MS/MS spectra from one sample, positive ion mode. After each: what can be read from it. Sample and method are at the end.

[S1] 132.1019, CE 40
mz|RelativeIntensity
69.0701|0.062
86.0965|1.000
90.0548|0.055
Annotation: [M+H]+ of C6H13NO2; a weak lead is Leucine, CC(C)CC(N)C(=O)O or something close to it. Observed at 13.6 min.
Ranked candidates for C6H13NO2 [M+H]+: Leucine, CC(C)CC(N)C(=O)O, p=31%; Isoleucine, CCC(C)C(N)C(=O)O, p=10%; not listed, p=59%
Peak formulas, by exact mass: 69.0701 C5H9+; 86.0965 C5H12N+; 90.0548 C3H8NO2+

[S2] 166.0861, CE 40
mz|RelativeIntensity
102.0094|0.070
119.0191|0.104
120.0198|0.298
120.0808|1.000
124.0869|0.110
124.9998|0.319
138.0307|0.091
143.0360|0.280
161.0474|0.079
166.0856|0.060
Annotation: The ion is C9H12NO2+. The spectrum may be mixed. Observed at 13.9 min.
Ranked candidates: Cinnamic acid, O=C(O)C=Cc1ccccc1 as [M+NH4]+, p=23%; Phenylalanine, NC(Cc1ccccc1)C(=O)O as [M+H]+, p=4%; not listed, p=73%
Peak formulas, by exact mass: 120.0198 C7H4O2+•; 120.0808 C8H10N+; 166.0856 C9H12NO2+ (precursor)

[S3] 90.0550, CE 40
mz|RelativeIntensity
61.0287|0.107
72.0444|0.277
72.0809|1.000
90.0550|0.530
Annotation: The ion is C3H8NO2+. Observed at 13.9 min.

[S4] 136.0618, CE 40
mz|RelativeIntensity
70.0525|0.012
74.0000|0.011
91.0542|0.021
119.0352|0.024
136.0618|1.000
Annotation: The ion is C5H6N5+. Possibly formed in the source. Observed at 13.7 min.

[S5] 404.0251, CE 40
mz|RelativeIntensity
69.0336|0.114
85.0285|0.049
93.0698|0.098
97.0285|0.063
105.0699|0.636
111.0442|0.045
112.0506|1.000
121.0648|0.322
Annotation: Likely Cytidine 5'-diphosphate, N=c1ccn(C2OC(COP(=O)(O)OP(=O)(O)O)C(O)C2O)c(O)n1 (C9H15N3O11P2, [M+H]+). Class: Pyrimidine nucleotides. The spectrum may be mixed. Observed at 14.3 min.
Ranked candidates for C9H15N3O11P2 [M+H]+: Cytidine 5'-diphosphate, N=c1ccn(C2OC(COP(=O)(O)OP(=O)(O)O)C(O)C2O)c(O)n1, p=72%; O=c1nccc(NC2OC(COP(=O)(O)OP(=O)(O)O)C(O)C2O)[nH]1, p=5%; Nc1ccn(C2OC(C(O)P(=O)(O)O)C(O)(P(=O)(O)O)C2O)c(=O)n1, p=5%; Nc1ccn(C2(P(=O)(O)O)OC(CO)C(O)C2(O)P(=O)(O)O)c(=O)n1, p=5%; Nc1ccn(C2OC(CO)C(O)(P(=O)(O)O)C2(O)P(=O)(O)O)c(=O)n1, p=3%; not listed, p=10%
Peak formulas, by exact mass: 69.0336 C4H5O+; 85.0285 C4H5O2+; 93.0698 C7H9+; 97.0285 C5H5O2+; 105.0699 C8H9+; 111.0442 C6H7O2+; 112.0506 C4H6N3O+ (*n1ccc(=N)nc1O); 121.0648 C8H9O+

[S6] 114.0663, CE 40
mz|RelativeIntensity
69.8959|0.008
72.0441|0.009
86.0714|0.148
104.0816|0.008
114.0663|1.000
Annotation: [M+H]+ of C4H7N3O; probably Creatinine, CN1CC(=O)NC1=N or a near isomer. Observed at 14.4 min.
Ranked candidates: Creatinine, CN1CC(=O)NC1=N as [M+H]+, p=36%; Creatine, CN(CC(=O)O)C(=N)N as [M+H-H2O]+, p=5%; not listed, p=59%
Peak formulas, by exact mass: 72.0441 C3H6NO+; 86.0714 C3H8N3+; 114.0663 C4H8N3O+ (precursor)

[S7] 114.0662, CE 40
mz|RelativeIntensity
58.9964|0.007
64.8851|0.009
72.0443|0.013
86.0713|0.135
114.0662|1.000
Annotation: Ion C4H8N3O+, likely [M+H]+ of C4H7N3O; structure open. Observed at 13.6 min.
Ranked candidates for C4H7N3O [M+H]+: Creatinine, Cn1cc(O)nc1N, p=18%; not listed, p=82%
Peak formulas, by exact mass: 72.0443 C3H6NO+; 86.0713 C3H8N3+; 114.0662 C4H8N3O+ (precursor)

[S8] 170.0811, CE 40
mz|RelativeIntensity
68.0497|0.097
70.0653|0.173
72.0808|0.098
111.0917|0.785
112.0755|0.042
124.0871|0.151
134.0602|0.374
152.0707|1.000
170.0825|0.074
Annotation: [M+H]+ of C8H11NO3; probably pyridoxine, Cc1ncc(CO)c(CO)c1O or a near isomer. Class: Pyridines and derivatives. Observed at 13.7 min.
Ranked candidates for C8H11NO3 [M+H]+: pyridoxine, Cc1ncc(CO)c(CO)c1O, p=49%; not listed, p=51%
Peak formulas, by exact mass: 68.0497 C4H6N+; 70.0653 C4H8N+; 72.0808 C4H10N+; 112.0755 C6H10NO+; 134.0602 C8H8NO+; 152.0707 C8H10NO2+; 170.0825 C8H12NO3+ (precursor)

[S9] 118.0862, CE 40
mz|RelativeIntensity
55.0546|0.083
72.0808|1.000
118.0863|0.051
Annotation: The ion is C5H12NO2+. Class: Carboxylic acids and derivatives. Observed at 13.9 min.
Peak formulas, by exact mass: 55.0546 C4H7+; 72.0808 C4H10N+; 118.0863 C5H12NO2+ (precursor)

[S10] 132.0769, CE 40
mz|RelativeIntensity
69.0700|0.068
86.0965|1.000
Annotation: The ion is C4H10N3O2+. Much of the strong signal is not assigned to this ion. The spectrum may be mixed. Observed at 14.3 min.

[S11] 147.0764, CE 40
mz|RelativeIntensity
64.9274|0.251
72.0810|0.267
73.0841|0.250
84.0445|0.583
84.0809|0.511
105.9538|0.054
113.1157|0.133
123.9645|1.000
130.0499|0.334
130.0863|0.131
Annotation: The ion is C5H11N2O3+. The spectrum may be mixed. Observed at 14.2 min.

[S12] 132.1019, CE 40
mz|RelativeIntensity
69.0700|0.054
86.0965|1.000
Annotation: [M+H]+ of C6H13NO2; a weak lead is Leucine, CC(C)CC(N)C(=O)O or something close to it. Observed at 14.2 min.
Ranked candidates for C6H13NO2 [M+H]+: Leucine, CC(C)CC(N)C(=O)O, p=31%; Isoleucine, CCC(C)C(N)C(=O)O, p=10%; not listed, p=59%
Peak formulas, by exact mass: 69.0700 C5H9+; 86.0965 C5H12N+

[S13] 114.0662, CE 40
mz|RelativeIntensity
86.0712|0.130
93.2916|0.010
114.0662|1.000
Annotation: [M+H]+ of C4H7N3O; best candidate, uncertain: Creatinine, CN1CC(=O)NC1=N. This scan alone may not settle the call. Observed at 14.2 min.
Ranked candidates for C4H7N3O [M+H]+: Creatinine, CN1CC(=O)NC1=N, p=64%; not listed, p=36%
Peak formulas, by exact mass: 86.0712 C3H8N3+; 114.0662 C4H8N3O+ (precursor)

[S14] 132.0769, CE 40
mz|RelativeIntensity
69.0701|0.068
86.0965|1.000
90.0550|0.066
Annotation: The ion is C4H10N3O2+. Much of the strong signal is not assigned to this ion. The spectrum may be mixed. Observed at 13.7 min.

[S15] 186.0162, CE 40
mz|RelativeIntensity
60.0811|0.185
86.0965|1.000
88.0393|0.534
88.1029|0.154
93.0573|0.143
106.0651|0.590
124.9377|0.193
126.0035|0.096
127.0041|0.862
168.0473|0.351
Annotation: The ion is C5H9KNO4+. This ion alone may not settle the call. The spectrum may be mixed. Observed at 13.8 min.

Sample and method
Species: Mus musculus
Instrument: Thermo Q Exactive Plus Orbitrap
Study design: Bone marrow-derived macrophages from wild-type and ApoE-knockout mice were profiled by HILIC LC-MS metabolomics to test how ApoE affects mitochondrial and central carbon metabolism. Wild-type cells were also stimulated with IL-4.
Treatment: IL-4
Dose: 20 ng/mL
Time: 16 hours
Genotype: wild type
Material: bone marrow-derived macrophages
Title: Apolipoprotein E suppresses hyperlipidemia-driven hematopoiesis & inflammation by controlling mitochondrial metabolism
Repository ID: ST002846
